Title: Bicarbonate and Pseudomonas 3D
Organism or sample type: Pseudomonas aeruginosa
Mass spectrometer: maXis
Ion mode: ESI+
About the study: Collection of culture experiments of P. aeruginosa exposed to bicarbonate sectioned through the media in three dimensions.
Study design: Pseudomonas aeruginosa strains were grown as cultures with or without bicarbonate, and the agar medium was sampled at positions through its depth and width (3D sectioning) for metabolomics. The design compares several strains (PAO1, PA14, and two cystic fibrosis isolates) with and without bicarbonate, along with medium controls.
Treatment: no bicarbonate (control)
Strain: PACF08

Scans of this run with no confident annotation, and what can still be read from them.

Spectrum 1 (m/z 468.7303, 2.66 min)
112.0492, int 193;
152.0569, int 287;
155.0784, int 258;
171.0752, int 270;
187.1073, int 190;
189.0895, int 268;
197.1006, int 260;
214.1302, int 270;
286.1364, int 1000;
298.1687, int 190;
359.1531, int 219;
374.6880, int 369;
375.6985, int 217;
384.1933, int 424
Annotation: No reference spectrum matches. Formula: undetermined. Fragments with one fitting formula: 112.0492 C4H6N3O+.

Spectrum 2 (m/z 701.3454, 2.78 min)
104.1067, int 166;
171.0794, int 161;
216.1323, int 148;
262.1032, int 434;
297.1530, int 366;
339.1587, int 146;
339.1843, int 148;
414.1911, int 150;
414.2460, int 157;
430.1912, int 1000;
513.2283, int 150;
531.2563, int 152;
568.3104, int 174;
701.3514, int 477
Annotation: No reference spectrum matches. Tentative formulas, best first: C44H44F3N4O+ (100% of fragment height). Fragments with one fitting formula: 104.1067 C5H14NO+. Possible markers: 104.1067 (choline).

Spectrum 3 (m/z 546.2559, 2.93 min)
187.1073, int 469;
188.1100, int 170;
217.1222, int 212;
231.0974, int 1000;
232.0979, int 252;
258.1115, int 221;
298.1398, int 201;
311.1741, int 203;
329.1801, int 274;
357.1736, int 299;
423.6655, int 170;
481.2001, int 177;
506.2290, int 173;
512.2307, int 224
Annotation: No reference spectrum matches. Formula: undetermined.
